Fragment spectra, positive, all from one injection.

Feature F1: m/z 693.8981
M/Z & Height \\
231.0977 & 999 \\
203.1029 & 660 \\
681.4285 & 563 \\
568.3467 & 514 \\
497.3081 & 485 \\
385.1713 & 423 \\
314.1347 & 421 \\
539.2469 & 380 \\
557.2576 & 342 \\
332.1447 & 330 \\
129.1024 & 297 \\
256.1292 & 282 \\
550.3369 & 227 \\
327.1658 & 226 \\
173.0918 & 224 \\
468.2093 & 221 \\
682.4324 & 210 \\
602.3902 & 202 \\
Not annotated. RT 7.4 min.

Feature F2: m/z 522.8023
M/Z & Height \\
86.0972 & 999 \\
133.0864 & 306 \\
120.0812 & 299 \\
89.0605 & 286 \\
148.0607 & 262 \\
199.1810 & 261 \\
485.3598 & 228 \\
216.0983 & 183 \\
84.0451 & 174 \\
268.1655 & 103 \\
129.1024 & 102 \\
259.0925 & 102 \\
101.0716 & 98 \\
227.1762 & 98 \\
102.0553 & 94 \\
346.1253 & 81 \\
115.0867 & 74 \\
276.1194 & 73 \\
Fragments with one fitting formula: 120.0812 C8H10N+, 115.0867 C5H11N2O+, 102.0553 C4H8NO2+, 101.0716 C4H9N2O+, 89.0605 C4H9O2+, 86.0972 C5H12N+, 84.0451 C4H6NO+. RT 7.4 min.

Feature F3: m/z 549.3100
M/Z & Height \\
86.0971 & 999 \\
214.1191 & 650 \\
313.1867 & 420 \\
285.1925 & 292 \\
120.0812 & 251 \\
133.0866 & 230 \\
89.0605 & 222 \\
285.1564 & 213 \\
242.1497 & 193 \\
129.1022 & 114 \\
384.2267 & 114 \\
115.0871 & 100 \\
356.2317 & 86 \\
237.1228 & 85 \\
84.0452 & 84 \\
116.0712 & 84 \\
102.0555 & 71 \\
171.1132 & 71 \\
Fragments with one fitting formula: 120.0812 C8H10N+, 116.0712 C5H10NO2+, 115.0871 C5H11N2O+, 102.0555 C4H8NO2+, 89.0605 C4H9O2+, 86.0971 C5H12N+, 84.0452 C4H6NO+. RT 7.4 min.

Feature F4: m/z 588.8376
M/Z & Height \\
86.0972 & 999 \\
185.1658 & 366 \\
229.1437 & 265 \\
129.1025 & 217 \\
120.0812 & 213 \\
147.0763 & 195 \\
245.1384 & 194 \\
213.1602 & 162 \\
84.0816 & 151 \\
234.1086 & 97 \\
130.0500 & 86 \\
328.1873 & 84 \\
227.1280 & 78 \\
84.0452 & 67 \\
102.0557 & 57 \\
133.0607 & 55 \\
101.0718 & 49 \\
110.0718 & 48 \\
Fragments with one fitting formula: 147.0763 C5H11N2O3+, 130.0500 C5H8NO3+, 120.0812 C8H10N+, 102.0557 C4H8NO2+, 86.0972 C5H12N+, 84.0816 C5H10N+, 84.0452 C4H6NO+. RT 7.5 min.

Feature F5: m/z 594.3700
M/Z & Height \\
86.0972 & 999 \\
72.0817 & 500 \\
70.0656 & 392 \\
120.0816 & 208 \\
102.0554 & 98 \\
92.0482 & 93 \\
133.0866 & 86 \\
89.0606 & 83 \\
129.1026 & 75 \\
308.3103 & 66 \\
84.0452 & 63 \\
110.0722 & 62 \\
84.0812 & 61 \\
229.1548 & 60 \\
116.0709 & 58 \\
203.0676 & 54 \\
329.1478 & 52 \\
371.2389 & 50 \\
Tentative composition C25H56NO14+. This scan alone may not settle the call. RT 7.5 min.
Peak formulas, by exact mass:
- 89.0606 C4H9O2+
- 133.0866 C6H13O3+

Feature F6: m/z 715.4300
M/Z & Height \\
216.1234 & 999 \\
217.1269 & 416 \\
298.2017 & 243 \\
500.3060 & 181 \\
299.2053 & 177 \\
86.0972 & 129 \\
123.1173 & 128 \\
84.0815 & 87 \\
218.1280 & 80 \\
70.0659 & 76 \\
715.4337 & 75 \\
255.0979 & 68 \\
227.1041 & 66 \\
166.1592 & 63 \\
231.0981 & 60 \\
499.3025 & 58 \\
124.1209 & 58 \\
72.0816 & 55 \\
Fragments with one fitting formula: 123.1173 C9H15+, 86.0972 C5H12N+, 84.0815 C5H10N+, 72.0816 C4H10N+, 70.0659 C4H8N+. RT 7.5 min.

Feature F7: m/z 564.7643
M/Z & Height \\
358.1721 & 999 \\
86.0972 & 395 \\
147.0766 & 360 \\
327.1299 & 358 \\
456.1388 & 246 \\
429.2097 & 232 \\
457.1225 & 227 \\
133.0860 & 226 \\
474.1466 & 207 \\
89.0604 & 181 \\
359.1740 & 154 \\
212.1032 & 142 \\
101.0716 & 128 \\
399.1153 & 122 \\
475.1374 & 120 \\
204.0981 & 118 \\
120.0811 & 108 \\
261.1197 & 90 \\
Fragments with one fitting formula: 147.0766 C5H11N2O3+, 120.0811 C8H10N+, 101.0716 C4H9N2O+, 89.0604 C4H9O2+, 86.0972 C5H12N+. RT 7.5 min.

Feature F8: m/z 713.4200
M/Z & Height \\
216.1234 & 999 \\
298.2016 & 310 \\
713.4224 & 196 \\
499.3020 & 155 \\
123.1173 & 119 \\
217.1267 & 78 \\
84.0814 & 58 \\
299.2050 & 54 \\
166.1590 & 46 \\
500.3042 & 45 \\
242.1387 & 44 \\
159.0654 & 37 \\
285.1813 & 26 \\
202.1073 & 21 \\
Fragments with one fitting formula: 123.1173 C9H15+, 84.0814 C5H10N+. RT 7.5 min.

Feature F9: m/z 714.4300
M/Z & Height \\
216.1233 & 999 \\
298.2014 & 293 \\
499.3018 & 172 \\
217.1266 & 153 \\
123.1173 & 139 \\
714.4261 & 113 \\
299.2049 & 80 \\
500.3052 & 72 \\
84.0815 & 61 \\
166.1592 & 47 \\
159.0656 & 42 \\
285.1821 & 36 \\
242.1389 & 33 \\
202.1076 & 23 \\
Fragments with one fitting formula: 123.1173 C9H15+, 84.0815 C5H10N+. RT 7.5 min.

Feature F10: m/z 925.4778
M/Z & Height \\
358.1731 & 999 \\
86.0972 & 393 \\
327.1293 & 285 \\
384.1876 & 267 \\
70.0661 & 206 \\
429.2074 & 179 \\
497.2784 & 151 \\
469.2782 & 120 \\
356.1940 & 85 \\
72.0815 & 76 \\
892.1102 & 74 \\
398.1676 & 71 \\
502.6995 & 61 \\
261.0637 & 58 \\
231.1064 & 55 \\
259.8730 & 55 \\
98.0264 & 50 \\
Fragments with one fitting formula: 86.0972 C5H12N+, 72.0815 C4H10N+, 70.0661 C4H8N+. RT 7.5 min.

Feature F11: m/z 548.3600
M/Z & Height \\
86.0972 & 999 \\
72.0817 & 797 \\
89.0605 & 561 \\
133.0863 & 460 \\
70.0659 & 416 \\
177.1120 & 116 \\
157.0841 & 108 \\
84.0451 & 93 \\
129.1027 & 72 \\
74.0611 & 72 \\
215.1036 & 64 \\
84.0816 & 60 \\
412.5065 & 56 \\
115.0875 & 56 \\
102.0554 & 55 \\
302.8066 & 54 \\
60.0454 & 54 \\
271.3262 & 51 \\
Tentative composition C24H54NO12+. This scan alone may not settle the call. RT 7.5 min.
Peak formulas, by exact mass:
- 89.0605 C4H9O2+
- 133.0863 C6H13O3+
- 177.1120 C8H17O4+

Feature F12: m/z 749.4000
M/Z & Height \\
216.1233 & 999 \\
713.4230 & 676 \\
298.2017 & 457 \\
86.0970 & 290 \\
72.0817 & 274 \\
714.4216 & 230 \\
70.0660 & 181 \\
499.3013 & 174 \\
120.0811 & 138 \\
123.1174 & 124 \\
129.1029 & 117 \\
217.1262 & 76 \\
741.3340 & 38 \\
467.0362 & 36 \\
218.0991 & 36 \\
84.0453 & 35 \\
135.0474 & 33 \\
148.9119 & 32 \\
Fragments with one fitting formula: 123.1174 C9H15+, 120.0811 C8H10N+, 86.0970 C5H12N+, 72.0817 C4H10N+, 70.0660 C4H8N+. RT 7.5 min.

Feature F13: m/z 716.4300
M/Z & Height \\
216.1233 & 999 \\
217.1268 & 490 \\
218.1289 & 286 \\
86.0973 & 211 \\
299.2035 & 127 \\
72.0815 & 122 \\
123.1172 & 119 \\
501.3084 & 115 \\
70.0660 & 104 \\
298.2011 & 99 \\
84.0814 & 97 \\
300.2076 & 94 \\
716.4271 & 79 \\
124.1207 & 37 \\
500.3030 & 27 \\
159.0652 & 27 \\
Fragments with one fitting formula: 123.1172 C9H15+, 86.0973 C5H12N+, 84.0814 C5H10N+, 72.0815 C4H10N+, 70.0660 C4H8N+. RT 7.5 min.

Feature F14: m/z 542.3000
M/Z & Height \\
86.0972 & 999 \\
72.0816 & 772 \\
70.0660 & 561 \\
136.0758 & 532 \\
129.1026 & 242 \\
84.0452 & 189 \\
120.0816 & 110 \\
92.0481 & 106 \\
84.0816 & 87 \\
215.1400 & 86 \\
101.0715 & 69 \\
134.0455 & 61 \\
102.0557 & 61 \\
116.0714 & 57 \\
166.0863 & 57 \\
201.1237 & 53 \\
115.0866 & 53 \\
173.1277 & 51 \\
Fragments with one fitting formula: 120.0816 C8H10N+, 116.0714 C5H10NO2+, 115.0866 C5H11N2O+, 102.0557 C4H8NO2+, 101.0715 C4H9N2O+, 86.0972 C5H12N+, 84.0816 C5H10N+, 84.0452 C4H6NO+, 72.0816 C4H10N+, 70.0660 C4H8N+. RT 7.6 min.

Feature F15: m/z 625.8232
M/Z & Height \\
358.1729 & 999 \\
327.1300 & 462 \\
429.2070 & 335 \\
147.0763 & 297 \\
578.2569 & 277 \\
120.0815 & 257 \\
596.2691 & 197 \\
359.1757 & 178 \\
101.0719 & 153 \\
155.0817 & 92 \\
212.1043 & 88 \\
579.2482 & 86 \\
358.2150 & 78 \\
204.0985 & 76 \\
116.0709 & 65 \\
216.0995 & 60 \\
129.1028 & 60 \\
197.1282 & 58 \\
Fragments with one fitting formula: 147.0763 C5H11N2O3+, 120.0815 C8H10N+, 116.0709 C5H10NO2+, 101.0719 C4H9N2O+. RT 7.6 min.

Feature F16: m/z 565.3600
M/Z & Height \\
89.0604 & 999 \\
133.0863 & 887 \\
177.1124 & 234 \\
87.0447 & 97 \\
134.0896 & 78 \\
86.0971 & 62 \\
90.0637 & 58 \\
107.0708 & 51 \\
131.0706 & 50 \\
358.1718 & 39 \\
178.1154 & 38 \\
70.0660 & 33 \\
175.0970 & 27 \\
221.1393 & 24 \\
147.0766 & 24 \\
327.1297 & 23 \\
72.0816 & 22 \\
[M+NH4]+ of C24H50O13, probably dodecaethylene glycol, OCCOCCOCCOCCOCCOCCOCCOCCOCCOCCOCCOCCO. What was isolated is the M+1 isotope of that ion. RT 7.6 min.

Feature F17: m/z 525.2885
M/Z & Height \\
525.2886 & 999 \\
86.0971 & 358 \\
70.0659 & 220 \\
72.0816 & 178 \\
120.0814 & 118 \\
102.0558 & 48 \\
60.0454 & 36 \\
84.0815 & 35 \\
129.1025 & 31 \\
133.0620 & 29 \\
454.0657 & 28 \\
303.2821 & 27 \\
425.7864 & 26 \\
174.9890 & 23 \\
Fragments with one fitting formula: 120.0814 C8H10N+, 102.0558 C4H8NO2+, 86.0971 C5H12N+, 84.0815 C5H10N+, 72.0816 C4H10N+, 70.0659 C4H8N+, 60.0454 C2H6NO+. RT 7.6 min.

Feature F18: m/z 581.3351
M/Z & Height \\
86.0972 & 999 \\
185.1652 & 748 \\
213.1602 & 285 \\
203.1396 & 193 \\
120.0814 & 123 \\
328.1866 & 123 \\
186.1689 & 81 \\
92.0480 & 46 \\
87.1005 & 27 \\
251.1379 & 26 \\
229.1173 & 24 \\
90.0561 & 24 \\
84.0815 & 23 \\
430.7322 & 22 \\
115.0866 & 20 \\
Fragments with one fitting formula: 120.0814 C8H10N+, 86.0972 C5H12N+. RT 7.6 min.

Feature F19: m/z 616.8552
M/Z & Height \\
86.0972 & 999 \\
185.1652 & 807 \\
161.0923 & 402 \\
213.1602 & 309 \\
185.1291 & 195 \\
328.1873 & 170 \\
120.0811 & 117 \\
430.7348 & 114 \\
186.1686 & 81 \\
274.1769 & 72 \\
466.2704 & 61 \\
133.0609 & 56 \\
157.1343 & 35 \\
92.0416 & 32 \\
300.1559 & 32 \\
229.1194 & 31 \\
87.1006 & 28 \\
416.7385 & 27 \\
Fragments with one fitting formula: 161.0923 C6H13N2O3+, 120.0811 C8H10N+, 86.0972 C5H12N+. RT 7.7 min.

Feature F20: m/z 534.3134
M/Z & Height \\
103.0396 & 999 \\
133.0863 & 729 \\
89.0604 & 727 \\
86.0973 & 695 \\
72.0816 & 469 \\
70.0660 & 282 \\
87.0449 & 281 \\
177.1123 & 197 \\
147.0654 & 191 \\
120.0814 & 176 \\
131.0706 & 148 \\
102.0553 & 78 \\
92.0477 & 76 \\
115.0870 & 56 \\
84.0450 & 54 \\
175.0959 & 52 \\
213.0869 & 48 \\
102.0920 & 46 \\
Tentative composition C22H48NO13+. RT 7.7 min.
Peak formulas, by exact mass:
- 87.0449 C4H7O2+
- 89.0604 C4H9O2+
- 103.0396 C4H7O3+
- 131.0706 C6H11O3+
- 133.0863 C6H13O3+
- 147.0654 C6H11O4+
- 177.1123 C8H17O4+

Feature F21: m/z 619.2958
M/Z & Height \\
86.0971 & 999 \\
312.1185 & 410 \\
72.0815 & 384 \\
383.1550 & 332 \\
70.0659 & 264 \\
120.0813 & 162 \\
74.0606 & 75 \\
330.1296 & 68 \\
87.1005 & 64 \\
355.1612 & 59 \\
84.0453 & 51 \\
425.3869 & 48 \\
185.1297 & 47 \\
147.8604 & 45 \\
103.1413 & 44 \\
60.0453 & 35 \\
Fragments with one fitting formula: 120.0813 C8H10N+, 86.0971 C5H12N+, 84.0453 C4H6NO+, 74.0606 C3H8NO+, 72.0815 C4H10N+, 70.0659 C4H8N+. RT 7.7 min.

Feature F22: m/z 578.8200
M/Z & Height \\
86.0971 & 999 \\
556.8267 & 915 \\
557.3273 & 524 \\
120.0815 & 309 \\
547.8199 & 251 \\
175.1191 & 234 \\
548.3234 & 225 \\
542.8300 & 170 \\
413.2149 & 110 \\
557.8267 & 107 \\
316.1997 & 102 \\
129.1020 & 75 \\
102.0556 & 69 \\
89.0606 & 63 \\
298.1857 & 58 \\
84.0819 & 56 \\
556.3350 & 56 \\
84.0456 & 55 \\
Fragments with one fitting formula: 120.0815 C8H10N+, 102.0556 C4H8NO2+, 89.0606 C4H9O2+, 86.0971 C5H12N+, 84.0819 C5H10N+, 84.0456 C4H6NO+. RT 7.7 min.

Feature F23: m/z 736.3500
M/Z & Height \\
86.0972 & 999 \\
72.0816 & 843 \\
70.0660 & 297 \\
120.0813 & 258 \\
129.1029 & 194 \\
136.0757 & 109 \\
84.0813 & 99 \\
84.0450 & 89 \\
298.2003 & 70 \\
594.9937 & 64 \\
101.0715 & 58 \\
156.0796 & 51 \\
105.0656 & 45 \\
Fragments with one fitting formula: 120.0813 C8H10N+, 101.0715 C4H9N2O+, 86.0972 C5H12N+, 84.0813 C5H10N+, 84.0450 C4H6NO+, 72.0816 C4H10N+, 70.0660 C4H8N+. RT 7.7 min.

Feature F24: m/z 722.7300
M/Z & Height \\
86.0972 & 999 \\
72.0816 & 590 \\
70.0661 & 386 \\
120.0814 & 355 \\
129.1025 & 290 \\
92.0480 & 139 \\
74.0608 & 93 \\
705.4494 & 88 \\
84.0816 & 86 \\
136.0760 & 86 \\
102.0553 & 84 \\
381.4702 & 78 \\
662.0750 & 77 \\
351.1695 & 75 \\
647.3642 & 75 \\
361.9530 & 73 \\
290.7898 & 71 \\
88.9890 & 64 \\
Fragments with one fitting formula: 120.0814 C8H10N+, 102.0553 C4H8NO2+, 86.0972 C5H12N+, 84.0816 C5H10N+, 74.0608 C3H8NO+, 72.0816 C4H10N+, 70.0661 C4H8N+. RT 7.7 min.

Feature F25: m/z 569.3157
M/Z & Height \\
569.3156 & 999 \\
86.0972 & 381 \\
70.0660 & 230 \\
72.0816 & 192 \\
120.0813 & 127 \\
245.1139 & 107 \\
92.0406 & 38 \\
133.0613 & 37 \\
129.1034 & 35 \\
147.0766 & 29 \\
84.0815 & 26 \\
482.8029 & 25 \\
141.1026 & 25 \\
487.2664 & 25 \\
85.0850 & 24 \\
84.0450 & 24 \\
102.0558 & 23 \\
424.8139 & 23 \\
Fragments with one fitting formula: 147.0766 C5H11N2O3+, 129.1034 C6H13N2O+, 120.0813 C8H10N+, 102.0558 C4H8NO2+, 86.0972 C5H12N+, 84.0815 C5H10N+, 84.0450 C4H6NO+, 72.0816 C4H10N+, 70.0660 C4H8N+. RT 7.7 min.

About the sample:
Organism: Nostoc punctiforme
Acquired on: Q Exactive
Preparation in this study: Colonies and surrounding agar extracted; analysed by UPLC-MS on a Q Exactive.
Sample: extract: colony and surrounding agar; genotype: pks2 knockout; strain: ATCC 29133 (PCC 73102)
Data set: Nostoc punctiforme ATCC 29133
